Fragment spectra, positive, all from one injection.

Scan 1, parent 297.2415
strong (>30%): 183.1378 [C11H19O2+]
medium (5-30%): 279.2300 251.2344 189.1121 184.1441 169.1595 [C11H21O+] 153.1259 147.1201 135.1156 125.0973 [C8H13O+] 121.1023 [C9H13+] 109.1022 [C8H13+] 107.0850 [C8H11+] 105.0732 97.1030 95.0875
weak (<5%): 270.1125 252.2431 177.1285 161.1318 159.1163 [C12H15+] 150.1387 145.1078 131.0888 111.0848 109.0685 108.0956 97.0665
ID: Ion C18H33O3+, likely [M+H]+ of C18H32O3; structure open. Confidence 0.80. Retention 6.5 min.

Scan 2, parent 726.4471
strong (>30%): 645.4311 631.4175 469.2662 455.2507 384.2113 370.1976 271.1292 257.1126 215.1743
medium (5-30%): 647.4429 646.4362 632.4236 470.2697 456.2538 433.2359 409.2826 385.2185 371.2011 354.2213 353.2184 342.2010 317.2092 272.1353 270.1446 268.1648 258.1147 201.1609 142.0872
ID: Small ions: 142.0872 C7H12NO2+. Retention 6.3 min.

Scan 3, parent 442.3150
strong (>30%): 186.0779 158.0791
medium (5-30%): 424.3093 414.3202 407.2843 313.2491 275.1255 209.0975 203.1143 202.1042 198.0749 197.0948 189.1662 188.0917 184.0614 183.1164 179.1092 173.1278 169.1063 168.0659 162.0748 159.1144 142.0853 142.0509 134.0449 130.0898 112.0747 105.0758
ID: Best ion formula, uncertain: C24H44NO6+. Retention 6.4 min.

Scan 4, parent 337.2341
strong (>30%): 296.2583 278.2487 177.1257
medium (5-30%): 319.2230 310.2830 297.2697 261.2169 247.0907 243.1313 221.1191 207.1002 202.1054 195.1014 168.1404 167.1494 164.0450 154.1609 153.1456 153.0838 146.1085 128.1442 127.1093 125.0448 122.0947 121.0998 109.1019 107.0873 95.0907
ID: Best ion formula, uncertain: C18H34NaO4+. This scan alone may not settle the call. Much of the strong signal is not assigned to this ion. Retention 6.4 min.

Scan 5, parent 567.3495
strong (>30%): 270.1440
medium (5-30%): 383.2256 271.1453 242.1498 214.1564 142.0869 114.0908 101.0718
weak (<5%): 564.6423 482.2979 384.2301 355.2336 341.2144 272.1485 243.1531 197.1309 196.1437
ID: Small ions: 142.0869 C7H12NO2+, 101.0718 C4H9N2O+. Retention 6.4 min.

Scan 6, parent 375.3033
strong (>30%): 375.3041 [C28H39+ precursor] 251.1786 [C19H23+] 250.1723 [C19H22+•] 249.1644 [C19H21+] 235.1468 223.1488 [C17H19+] 209.1318 [C16H17+] 157.0997
medium (5-30%): 315.1914 234.1443 233.1359 225.1622 224.1557 222.1388 221.1339 [C17H17+] 219.1149 211.1468 210.1405 [C16H18+•] 208.1197 207.1215 198.1359 197.1315 195.1146 185.1292 179.0852 [C14H11+] 144.0899 107.0876 96.0848
ID: Best ion formula, uncertain: C28H39+. This ion alone may not settle the call. Confidence 0.56. Retention 6.6 min.

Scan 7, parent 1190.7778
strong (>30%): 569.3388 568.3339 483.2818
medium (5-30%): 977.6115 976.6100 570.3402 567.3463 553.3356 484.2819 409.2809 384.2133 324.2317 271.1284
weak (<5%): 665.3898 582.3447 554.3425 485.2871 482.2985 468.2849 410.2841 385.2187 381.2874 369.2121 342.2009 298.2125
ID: Best ion formula, uncertain: C59H104N11O14+. Much of the strong signal is not assigned to this ion. Retention 6.5 min.

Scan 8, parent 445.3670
strong (>30%): 445.3677 [C29H49O3+ precursor] 427.3545 409.3481 [C29H45O+] 287.2005 [C19H27O2+] 269.1880 191.1064 [C12H15O2+] 175.1111 [C12H15O+] 147.1169 [C11H15+] 107.0869
medium (5-30%): 428.3580 410.3514 315.2288 288.2026 273.1850 [C18H25O2+] 259.1693 [C17H23O2+] 215.1413 213.1620 199.1475 [C15H19+] 173.0950 161.1348 161.0954 [C11H13O+] 159.1152 157.1006 [C12H13+] 149.1331 [C11H17+] 145.1014 [C11H13+] 135.1200 133.1038 109.1035
ID: Ion C29H49O3+, likely [M+H]+ of C29H48O3; structure open. Class: Steroids and steroid derivatives. Confidence 0.84. Retention 6.6 min.

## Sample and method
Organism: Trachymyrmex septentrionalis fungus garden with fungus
Instrument: maXis
Extract: dichloromethane-methanol 2:1
Method: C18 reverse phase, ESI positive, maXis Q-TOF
Material: fungus garden
Strain: JKS1884
Title: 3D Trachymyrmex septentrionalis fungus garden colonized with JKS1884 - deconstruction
